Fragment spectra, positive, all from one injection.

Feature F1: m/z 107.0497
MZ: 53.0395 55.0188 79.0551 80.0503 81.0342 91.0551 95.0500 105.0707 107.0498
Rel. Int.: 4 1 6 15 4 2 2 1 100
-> The ion is C7H7O+. Possibly formed in the source. Retention time: 9.8 min.

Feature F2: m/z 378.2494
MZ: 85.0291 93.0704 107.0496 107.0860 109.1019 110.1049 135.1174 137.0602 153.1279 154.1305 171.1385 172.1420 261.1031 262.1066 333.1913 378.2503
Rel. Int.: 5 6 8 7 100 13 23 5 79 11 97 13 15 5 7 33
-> Formula candidates: C18H36NO7+ (75% of fragment height). If C18H36NO7+: assigned ions: 171.1385 C10H19O2+, 153.1279 C10H17O+, 137.0602 C8H9O2+, 135.1174 C10H15+, 109.1019 C8H13+, 107.0860 C8H11+, 107.0496 C7H7O+, 93.0704 C7H9+, 85.0291 C4H5O2+. Retention time: 10.0 min.

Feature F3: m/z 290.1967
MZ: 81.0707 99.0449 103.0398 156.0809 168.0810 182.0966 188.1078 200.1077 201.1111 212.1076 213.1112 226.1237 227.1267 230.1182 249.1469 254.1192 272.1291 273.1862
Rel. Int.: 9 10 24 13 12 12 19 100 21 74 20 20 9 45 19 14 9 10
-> Fragments with one fitting formula: 103.0398 C4H7O3+, 99.0449 C5H7O2+, 81.0707 C6H9+. Retention time: 9.9 min.

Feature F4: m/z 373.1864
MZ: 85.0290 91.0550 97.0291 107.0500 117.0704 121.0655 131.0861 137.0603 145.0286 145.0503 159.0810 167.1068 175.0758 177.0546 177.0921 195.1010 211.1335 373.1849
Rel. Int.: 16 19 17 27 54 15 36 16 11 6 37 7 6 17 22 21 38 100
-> Precursor loses C6H10O5 to 211.1335. Fragments with one fitting formula: 159.0810 C11H11O+, 145.0503 C6H9O4+, 131.0861 C10H11+, 121.0655 C8H9O+, 117.0704 C9H9+, 107.0500 C7H7O+, 97.0291 C5H5O2+, 91.0550 C7H7+, 85.0290 C4H5O2+. Possible markers: 91.0550 (benzyl or tropylium). Retention time: 9.9 min.

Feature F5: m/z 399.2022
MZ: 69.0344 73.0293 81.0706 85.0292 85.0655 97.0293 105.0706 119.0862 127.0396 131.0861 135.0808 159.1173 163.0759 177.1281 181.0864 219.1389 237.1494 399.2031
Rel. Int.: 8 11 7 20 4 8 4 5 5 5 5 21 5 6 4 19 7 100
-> Precursor loses C6H10O5 to 237.1494, C6H12O6 to 219.1389. Fragments with one fitting formula: 159.1173 C12H15+, 135.0808 C9H11O+, 131.0861 C10H11+, 127.0396 C6H7O3+, 119.0862 C9H11+, 105.0706 C8H9+, 97.0293 C5H5O2+, 85.0655 C5H9O+, 85.0292 C4H5O2+, 81.0706 C6H9+. Retention time: 9.9 min.

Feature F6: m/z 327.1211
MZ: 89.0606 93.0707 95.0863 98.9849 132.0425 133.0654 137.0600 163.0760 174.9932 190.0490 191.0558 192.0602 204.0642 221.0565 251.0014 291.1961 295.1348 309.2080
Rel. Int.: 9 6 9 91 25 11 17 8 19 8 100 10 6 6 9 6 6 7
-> Tentative composition C14H24KO6+. Another ion of the same compound would help confirm this. Retention time: 9.9 min.
Peaks:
  m/z 89.0606 C4H9O2+
  m/z 93.0707 C7H9+
  m/z 95.0863 C7H11+
  m/z 98.9849 C2H4KO2+
  m/z 133.0654 C9H9O+
  m/z 137.0600 C8H9O2+
  m/z 163.0760 C10H11O2+
  m/z 191.0558 C7H11O6+

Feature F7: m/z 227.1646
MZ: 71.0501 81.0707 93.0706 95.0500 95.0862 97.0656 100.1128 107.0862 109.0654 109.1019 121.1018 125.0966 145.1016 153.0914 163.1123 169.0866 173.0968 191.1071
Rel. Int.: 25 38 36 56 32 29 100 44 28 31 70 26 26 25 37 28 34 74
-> Ion C13H23O3+, likely [M+H]+ of C13H22O3; structure open. Retention time: 9.9 min.
Peaks:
  m/z 71.0501 C4H7O+
  m/z 81.0707 C6H9+
  m/z 93.0706 C7H9+
  m/z 95.0500 C6H7O+
  m/z 95.0862 C7H11+
  m/z 97.0656 C6H9O+
  m/z 107.0862 C8H11+
  m/z 109.0654 C7H9O+
  m/z 109.1019 C8H13+
  m/z 121.1018 C9H13+
  m/z 125.0966 C8H13O+
  m/z 145.1016 C11H13+ loss of C2H10O3
  m/z 153.0914 C9H13O2+ loss of C4H10O
  m/z 163.1123 C11H15O+ loss of C2H8O2
  m/z 169.0866 C9H13O3+ loss of C4H10

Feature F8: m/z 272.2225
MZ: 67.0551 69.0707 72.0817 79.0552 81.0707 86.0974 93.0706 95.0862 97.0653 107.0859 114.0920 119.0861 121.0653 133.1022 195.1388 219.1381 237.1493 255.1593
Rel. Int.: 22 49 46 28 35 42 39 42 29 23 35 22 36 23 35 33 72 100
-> Tentative composition C15H30NO3+. This scan alone may not settle the call. Retention time: 9.9 min.
Peaks:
  m/z 67.0551 C5H7+
  m/z 69.0707 C5H9+
  m/z 79.0552 C6H7+
  m/z 81.0707 C6H9+
  m/z 93.0706 C7H9+
  m/z 95.0862 C7H11+
  m/z 97.0653 C6H9O+
  m/z 107.0859 C8H11+
  m/z 119.0861 C9H11+
  m/z 121.0653 C8H9O+
  m/z 133.1022 C10H13+
  m/z 195.1388 C12H19O2+ loss of C3H11NO

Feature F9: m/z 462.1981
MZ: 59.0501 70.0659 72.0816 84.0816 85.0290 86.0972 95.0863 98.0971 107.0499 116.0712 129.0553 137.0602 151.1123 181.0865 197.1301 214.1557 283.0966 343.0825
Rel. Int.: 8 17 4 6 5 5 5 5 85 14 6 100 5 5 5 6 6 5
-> Ion C20H32NO11+, likely [M+NH4]+ of C20H28O11; structure open. Retention time: 9.8 min.
Peaks:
  m/z 59.0501 C3H7O+
  m/z 85.0290 C4H5O2+
  m/z 95.0863 C7H11+
  m/z 107.0499 C7H7O+
  m/z 129.0553 C6H9O3+
  m/z 137.0602 C8H9O2+
  m/z 151.1123 C10H15O+
  m/z 181.0865 C10H13O3+

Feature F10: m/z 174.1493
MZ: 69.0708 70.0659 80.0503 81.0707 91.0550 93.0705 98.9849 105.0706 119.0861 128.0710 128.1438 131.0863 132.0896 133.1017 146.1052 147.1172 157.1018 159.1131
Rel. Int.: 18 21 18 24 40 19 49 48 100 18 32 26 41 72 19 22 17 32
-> Ion C9H20NO2+, likely [M+H]+ of C9H19NO2; structure open. Retention time: 9.8 min.

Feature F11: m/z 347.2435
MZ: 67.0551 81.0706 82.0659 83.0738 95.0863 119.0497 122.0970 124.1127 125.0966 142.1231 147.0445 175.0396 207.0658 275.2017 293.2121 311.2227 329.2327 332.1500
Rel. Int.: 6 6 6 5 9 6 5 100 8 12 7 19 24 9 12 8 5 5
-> The ion is C18H35O6+. Another ion of the same compound would help confirm this. Much of the strong signal is not assigned to this ion. Retention time: 9.9 min.

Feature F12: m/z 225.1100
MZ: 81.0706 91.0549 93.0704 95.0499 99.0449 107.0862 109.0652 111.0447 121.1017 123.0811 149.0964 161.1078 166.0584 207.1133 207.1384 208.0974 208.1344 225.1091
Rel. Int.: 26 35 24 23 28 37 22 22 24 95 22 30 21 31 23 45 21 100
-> Fragments with one fitting formula: 161.1078 C10H13N2+, 99.0449 C5H7O2+, 81.0706 C6H9+. Retention time: 10.0 min.

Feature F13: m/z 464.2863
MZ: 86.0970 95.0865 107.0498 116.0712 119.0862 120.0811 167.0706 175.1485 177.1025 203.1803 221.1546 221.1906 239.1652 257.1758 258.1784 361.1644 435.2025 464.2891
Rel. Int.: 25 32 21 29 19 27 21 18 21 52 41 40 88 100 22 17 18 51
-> Tentative composition C22H42NO9+. This spectrum alone may not be enough to confirm it. Retention time: 10.0 min.
Peaks:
  m/z 95.0865 C7H11+
  m/z 107.0498 C7H7O+
  m/z 119.0862 C9H11+
  m/z 167.0706 C9H11O3+
  m/z 175.1485 C13H19+
  m/z 203.1803 C15H23+
  m/z 221.1546 C14H21O2+
  m/z 221.1906 C15H25O+
  m/z 239.1652 C14H23O3+
  m/z 257.1758 C14H25O4+
  m/z 464.2891 C22H42NO9+ (precursor)

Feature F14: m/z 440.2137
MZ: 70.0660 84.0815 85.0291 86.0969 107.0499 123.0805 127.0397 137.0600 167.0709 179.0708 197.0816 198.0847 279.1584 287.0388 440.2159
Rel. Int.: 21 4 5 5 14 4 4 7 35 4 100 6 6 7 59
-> Tentative composition C18H34NO11+. Retention time: 9.9 min.
Peaks:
  m/z 85.0291 C4H5O2+
  m/z 107.0499 C7H7O+
  m/z 123.0805 C8H11O+
  m/z 127.0397 C6H7O3+
  m/z 137.0600 C8H9O2+
  m/z 167.0709 C9H11O3+
  m/z 179.0708 C10H11O3+
  m/z 197.0816 C10H13O4+
  m/z 440.2159 C18H34NO11+ (precursor)

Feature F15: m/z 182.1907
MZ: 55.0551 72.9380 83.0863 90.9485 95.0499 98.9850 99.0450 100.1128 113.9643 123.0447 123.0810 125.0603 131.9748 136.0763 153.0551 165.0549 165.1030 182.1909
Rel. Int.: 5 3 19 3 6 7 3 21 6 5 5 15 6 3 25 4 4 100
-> The ion is C12H24N+. Retention time: 9.9 min.

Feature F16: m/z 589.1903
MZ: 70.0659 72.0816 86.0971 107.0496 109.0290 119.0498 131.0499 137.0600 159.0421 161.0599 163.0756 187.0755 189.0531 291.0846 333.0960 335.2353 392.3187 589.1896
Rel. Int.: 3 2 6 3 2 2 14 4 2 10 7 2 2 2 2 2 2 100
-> Fragments with one fitting formula: 109.0290 C6H5O2+, 107.0496 C7H7O+, 86.0971 C5H12N+, 72.0816 C4H10N+, 70.0659 C4H8N+. Possible markers: 86.0971 (leucine or isoleucine immonium), 70.0659 (proline immonium). Retention time: 9.9 min.

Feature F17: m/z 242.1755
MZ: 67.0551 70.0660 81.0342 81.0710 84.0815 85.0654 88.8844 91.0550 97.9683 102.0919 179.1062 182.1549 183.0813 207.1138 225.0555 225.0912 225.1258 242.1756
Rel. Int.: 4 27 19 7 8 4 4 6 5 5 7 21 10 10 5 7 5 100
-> Ion C13H24NO3+, likely [M+H]+ of C13H23NO3; structure open. Retention time: 9.9 min.
Peaks:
  m/z 67.0551 C5H7+
  m/z 70.0660 C4H8N+
  m/z 81.0342 C5H5O+
  m/z 81.0710 C6H9+
  m/z 84.0815 C5H10N+
  m/z 85.0654 C5H9O+
  m/z 91.0550 C7H7+
  m/z 102.0919 C5H12NO+
  m/z 182.1549 C11H20NO+ loss of C2H4O2
  m/z 242.1756 C13H24NO3+ (precursor)

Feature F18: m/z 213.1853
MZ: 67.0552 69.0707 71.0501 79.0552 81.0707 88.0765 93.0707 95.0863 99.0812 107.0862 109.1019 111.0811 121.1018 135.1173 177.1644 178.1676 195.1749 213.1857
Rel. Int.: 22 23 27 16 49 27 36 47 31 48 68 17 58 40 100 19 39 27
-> Ion C13H25O2+, likely [M+H]+ of C13H24O2; structure open. Retention time: 9.9 min.
Peaks:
  m/z 67.0552 C5H7+
  m/z 69.0707 C5H9+
  m/z 71.0501 C4H7O+
  m/z 79.0552 C6H7+
  m/z 81.0707 C6H9+
  m/z 93.0707 C7H9+
  m/z 95.0863 C7H11+
  m/z 99.0812 C6H11O+
  m/z 107.0862 C8H11+
  m/z 109.1019 C8H13+
  m/z 111.0811 C7H11O+
  m/z 135.1173 C10H15+ loss of C3H10O2
  m/z 177.1644 C13H21+ loss of 2 H2O
  m/z 195.1749 C13H23O+ loss of H2O
  m/z 213.1857 C13H25O2+ (precursor)

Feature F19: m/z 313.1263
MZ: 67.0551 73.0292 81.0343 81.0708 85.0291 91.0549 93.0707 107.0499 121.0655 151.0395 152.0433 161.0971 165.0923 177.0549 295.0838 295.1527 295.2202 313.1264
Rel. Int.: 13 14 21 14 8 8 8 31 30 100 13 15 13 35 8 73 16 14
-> Fragments with one fitting formula: 121.0655 C8H9O+, 107.0499 C7H7O+, 93.0707 C7H9+, 91.0549 C7H7+, 85.0291 C4H5O2+, 81.0708 C6H9+, 81.0343 C5H5O+, 73.0292 C3H5O2+. Retention time: 9.9 min.

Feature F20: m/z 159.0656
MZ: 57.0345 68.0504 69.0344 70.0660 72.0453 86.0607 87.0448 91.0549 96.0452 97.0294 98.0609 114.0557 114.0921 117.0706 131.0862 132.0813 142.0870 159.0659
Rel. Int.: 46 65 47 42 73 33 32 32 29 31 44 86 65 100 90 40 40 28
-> Fragments with one fitting formula: 114.0557 C5H8NO2+, 98.0609 C5H8NO+, 97.0294 C5H5O2+, 96.0452 C5H6NO+, 91.0549 C7H7+, 87.0448 C4H7O2+, 86.0607 C4H8NO+. Possible markers: 91.0549 (benzyl or tropylium). Retention time: 10.0 min.

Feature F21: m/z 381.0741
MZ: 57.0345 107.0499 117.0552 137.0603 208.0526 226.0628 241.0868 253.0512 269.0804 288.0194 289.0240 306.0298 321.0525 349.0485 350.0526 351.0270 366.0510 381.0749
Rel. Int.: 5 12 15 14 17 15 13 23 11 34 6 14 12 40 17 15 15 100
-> Precursor loses CH4O to 349.0485. Fragments with one fitting formula: 117.0552 C5H9O3+, 107.0499 C7H7O+. Retention time: 9.9 min.

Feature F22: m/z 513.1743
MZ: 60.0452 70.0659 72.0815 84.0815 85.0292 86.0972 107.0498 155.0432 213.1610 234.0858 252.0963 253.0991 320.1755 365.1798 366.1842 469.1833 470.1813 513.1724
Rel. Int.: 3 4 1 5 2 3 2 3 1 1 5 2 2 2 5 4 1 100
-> Fragments with one fitting formula: 107.0498 C7H7O+, 86.0972 C5H12N+, 85.0292 C4H5O2+, 84.0815 C5H10N+, 72.0815 C4H10N+, 70.0659 C4H8N+, 60.0452 C2H6NO+. Possible markers: 84.0815 (lysine or pipecolate immonium), 70.0659 (proline immonium). Retention time: 10.0 min.

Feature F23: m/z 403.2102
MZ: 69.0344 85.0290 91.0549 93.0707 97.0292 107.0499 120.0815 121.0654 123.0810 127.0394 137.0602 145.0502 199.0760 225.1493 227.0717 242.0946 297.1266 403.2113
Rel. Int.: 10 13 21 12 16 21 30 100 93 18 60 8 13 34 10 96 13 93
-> Fragments with one fitting formula: 145.0502 C6H9O4+, 127.0394 C6H7O3+, 123.0810 C8H11O+, 121.0654 C8H9O+, 120.0815 C8H10N+, 107.0499 C7H7O+, 97.0292 C5H5O2+, 93.0707 C7H9+, 91.0549 C7H7+, 85.0290 C4H5O2+. Possible markers: 120.0815 (phenylalanine immonium), 91.0549 (benzyl or tropylium). Retention time: 9.9 min.

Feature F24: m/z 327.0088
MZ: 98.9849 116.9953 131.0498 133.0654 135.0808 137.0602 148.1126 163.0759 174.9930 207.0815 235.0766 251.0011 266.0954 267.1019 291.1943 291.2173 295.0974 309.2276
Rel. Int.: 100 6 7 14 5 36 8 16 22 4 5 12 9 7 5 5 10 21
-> Tentative composition C9H19Cl3O4P+. This spectrum alone may not be enough to confirm it. Retention time: 9.8 min.

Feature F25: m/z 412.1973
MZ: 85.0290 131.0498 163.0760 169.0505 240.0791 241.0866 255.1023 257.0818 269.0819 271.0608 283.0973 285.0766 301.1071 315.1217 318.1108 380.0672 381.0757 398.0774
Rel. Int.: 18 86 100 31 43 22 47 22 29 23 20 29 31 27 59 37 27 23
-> Fragments with one fitting formula: 169.0505 C8H9O4+, 85.0290 C4H5O2+. Retention time: 10.0 min.

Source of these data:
Source: Cyrtopodium glutiniferum
Acquired on: Q Exactive Plus
Preparation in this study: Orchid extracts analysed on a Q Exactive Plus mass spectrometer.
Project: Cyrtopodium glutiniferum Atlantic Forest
